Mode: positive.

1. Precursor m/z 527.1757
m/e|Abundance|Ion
125.058|15|
140.047|27|
153.055|48|C8H9O3+
154.063|14|
181.049|1000|C9H9O4+
182.052|112|
183.054|19|
185.080|292|C9H13O4+
186.086|47|
199.060|99|C9H11O5+
200.061|15|
283.083|12|
313.103|11|
325.094|78|
343.104|234|
344.103|29|
524.308|11|
525.196|50|
525.265|18|
525.306|22|
Annotation?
Tentatively COc1cc(C(=O)OCC2OC(Oc3cc(OC)c(OC)c(OC)c3)C(O)C(O)C2O)cc(OC)c1O or a related isomer (C24H30O13, [M+H]+). Likely class: Tannins. Estimated probability 0.53. RT 3.1 min.
Ranked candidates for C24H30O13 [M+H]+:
- COc1cc(C(=O)OCC2OC(Oc3cc(OC)c(OC)c(OC)c3)C(O)C(O)C2O)cc(OC)c1O: 0.12
- COc1cc(OC)c(OC2OC(COC(=O)c3cc(OC)c(O)c(OC)c3)C(O)C(O)C2O)c(OC)c1 (in silico): 0.04
- not listed: 0.84

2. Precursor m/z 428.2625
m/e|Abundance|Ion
80.055|116|
87.044|60|C4H7O2+
89.059|813|C4H9O2+
90.065|73|
102.068|255|
107.067|30|
111.075|41|
117.092|25|
124.079|198|
131.064|31|
133.086|1000|C6H13O3+
134.089|91|
142.093|50|
146.095|141|
155.099|515|
157.085|23|
161.064|29|
164.104|47|
168.108|27|
175.098|87|
177.112|645|C8H17O4+
178.114|80|
195.129|29|
199.125|249|
212.095|23|
221.137|161|C10H21O5+
222.142|50|
239.149|50|C10H23O6+
243.150|63|
265.163|47|C12H25O6+
323.194|24|
329.129|31|
348.108|24|
393.240|25|
426.180|40|
426.217|29|
Identity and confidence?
Tentative composition C22H38NO7+. A better scan would help confirm this. Estimated probability 0.81. RT 3.2 min.

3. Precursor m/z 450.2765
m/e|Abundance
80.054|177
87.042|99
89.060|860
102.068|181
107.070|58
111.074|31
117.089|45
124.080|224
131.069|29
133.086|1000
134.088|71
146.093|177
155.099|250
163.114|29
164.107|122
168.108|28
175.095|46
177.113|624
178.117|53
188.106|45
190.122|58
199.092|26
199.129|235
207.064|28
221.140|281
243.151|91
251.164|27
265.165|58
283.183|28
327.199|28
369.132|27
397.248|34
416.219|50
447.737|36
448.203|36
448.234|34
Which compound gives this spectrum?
Fragments with one fitting formula: 164.107 C10H14NO+, 133.086 C6H13O3+, 107.070 C4H11O3+, 89.060 C4H9O2+. No formula scored well. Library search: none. RT 3.2 min.

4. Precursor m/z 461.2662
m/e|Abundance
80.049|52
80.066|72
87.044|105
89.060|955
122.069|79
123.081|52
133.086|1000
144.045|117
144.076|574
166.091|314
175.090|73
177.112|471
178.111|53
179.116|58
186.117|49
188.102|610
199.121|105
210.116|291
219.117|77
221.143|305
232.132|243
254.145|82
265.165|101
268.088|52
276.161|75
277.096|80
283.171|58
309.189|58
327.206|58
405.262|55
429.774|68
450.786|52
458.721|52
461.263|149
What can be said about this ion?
Fragments with one fitting formula: 144.076 C5H10N3O2+, 133.086 C6H13O3+, 123.081 C8H11O+, 89.060 C4H9O2+, 87.044 C4H7O2+, 80.049 C5H6N+. No formula scored well. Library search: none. RT 3.2 min.

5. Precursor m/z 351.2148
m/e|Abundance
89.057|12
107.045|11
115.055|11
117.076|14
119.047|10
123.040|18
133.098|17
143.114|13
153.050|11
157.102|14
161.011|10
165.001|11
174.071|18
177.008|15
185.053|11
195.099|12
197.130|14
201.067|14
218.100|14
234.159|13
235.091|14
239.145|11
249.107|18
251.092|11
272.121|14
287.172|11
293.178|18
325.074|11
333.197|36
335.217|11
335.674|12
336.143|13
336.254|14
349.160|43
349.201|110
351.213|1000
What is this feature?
Fragments with one fitting formula: 157.102 C12H13+, 115.055 C9H7+. No formula scored well. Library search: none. RT 3.2 min.

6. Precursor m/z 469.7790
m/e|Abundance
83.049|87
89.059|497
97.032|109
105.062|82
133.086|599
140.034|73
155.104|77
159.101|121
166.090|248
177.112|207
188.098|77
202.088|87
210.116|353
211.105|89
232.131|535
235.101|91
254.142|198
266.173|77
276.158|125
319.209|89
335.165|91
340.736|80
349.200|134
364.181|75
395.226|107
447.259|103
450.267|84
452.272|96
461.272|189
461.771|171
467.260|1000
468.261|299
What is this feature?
Fragments with one fitting formula: 159.101 C8H15O3+, 140.034 C6H6NO3+, 133.086 C6H13O3+, 83.049 C5H7O+. No formula scored well. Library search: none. RT 3.2 min.

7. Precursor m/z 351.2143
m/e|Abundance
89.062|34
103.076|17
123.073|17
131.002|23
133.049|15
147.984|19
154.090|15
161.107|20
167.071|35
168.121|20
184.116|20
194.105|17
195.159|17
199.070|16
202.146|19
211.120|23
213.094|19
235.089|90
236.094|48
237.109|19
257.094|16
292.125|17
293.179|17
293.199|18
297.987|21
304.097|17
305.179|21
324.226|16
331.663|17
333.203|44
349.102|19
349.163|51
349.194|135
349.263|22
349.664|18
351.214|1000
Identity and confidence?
Tentative composition C18H32NaO5+. This spectrum alone may not be enough to confirm it. RT 3.2 min.

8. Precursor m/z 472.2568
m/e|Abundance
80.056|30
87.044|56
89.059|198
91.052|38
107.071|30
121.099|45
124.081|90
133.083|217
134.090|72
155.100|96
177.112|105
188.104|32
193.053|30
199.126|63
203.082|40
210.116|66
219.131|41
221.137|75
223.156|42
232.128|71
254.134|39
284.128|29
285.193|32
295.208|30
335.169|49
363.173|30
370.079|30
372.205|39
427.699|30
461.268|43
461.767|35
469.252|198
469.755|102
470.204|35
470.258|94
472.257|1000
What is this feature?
Fragments with one fitting formula: 89.059 C4H9O2+, 87.044 C4H7O2+. No formula scored well. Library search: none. RT 3.2 min.

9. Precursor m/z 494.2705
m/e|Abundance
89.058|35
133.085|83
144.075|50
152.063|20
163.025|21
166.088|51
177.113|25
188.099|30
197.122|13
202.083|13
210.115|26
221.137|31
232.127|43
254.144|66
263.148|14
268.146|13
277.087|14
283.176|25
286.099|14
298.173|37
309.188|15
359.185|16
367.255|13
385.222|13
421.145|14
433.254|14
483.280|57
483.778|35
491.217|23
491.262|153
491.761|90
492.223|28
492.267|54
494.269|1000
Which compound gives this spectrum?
Tentative composition C24H41NNaO8+. Another ion of the same compound would help confirm this. RT 3.2 min.

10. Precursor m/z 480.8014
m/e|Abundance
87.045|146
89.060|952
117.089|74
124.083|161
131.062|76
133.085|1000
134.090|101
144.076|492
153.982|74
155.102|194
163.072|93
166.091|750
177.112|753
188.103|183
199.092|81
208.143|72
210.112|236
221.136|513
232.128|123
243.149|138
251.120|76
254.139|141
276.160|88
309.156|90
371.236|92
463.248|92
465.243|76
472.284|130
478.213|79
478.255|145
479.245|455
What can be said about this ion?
Fragments with one fitting formula: 144.076 C5H10N3O2+, 89.060 C4H9O2+. No formula scored well. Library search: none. RT 3.2 min.

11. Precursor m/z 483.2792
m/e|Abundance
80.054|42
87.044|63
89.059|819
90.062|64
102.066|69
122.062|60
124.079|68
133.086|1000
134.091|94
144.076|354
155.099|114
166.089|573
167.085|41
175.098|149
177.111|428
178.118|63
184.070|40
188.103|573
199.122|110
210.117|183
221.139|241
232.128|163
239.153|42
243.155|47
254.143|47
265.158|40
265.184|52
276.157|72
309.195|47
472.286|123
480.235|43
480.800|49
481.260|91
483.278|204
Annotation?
Fragments with one fitting formula: 144.076 C5H10N3O2+, 133.086 C6H13O3+, 102.066 C3H8N3O+, 89.059 C4H9O2+, 87.044 C4H7O2+. No formula scored well. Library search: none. RT 3.3 min.

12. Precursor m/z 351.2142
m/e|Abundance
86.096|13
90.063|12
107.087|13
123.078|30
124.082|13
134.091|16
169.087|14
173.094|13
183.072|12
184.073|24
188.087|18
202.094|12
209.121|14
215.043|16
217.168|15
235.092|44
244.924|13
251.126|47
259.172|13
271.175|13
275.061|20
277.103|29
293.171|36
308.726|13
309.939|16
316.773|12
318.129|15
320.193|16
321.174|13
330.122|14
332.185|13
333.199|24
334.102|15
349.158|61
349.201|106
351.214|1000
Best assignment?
Fragments with one fitting formula: 86.096 C5H12N+. No formula scored well. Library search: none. RT 3.3 min.

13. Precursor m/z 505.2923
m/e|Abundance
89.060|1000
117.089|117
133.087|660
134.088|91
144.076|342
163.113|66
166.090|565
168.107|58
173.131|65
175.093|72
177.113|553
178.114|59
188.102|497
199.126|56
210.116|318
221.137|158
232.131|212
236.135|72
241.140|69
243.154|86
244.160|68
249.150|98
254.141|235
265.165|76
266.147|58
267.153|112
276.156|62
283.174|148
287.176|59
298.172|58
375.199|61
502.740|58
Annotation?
Fragments with one fitting formula: 144.076 C5H10N3O2+, 89.060 C4H9O2+. No formula scored well. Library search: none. RT 3.3 min.

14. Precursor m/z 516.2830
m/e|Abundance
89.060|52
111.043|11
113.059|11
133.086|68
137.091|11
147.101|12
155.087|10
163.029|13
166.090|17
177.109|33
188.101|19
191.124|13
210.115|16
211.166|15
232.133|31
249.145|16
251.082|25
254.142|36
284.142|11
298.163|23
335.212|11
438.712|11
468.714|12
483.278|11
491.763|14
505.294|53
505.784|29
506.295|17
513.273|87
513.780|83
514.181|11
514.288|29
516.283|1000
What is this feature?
Tentative composition C22H46NO10S+. A better scan would help confirm this. RT 3.3 min.

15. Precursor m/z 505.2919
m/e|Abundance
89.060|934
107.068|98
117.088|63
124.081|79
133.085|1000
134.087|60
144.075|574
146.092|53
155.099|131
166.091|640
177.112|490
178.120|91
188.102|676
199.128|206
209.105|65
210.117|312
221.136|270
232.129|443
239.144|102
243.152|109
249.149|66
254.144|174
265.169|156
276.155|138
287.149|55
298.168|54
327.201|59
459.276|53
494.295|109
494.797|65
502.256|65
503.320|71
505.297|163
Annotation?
Fragments with one fitting formula: 146.092 C5H12N3O2+, 89.060 C4H9O2+. No formula scored well. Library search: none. RT 3.3 min.

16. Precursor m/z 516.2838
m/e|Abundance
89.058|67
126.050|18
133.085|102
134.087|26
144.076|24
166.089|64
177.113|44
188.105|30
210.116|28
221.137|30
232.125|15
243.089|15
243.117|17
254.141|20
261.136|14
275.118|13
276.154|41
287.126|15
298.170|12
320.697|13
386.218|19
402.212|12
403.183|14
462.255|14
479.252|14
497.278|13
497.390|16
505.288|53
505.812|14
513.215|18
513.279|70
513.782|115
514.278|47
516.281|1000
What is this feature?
Tentative composition C22H46NO10S+. A better scan would help confirm this. RT 3.3 min.
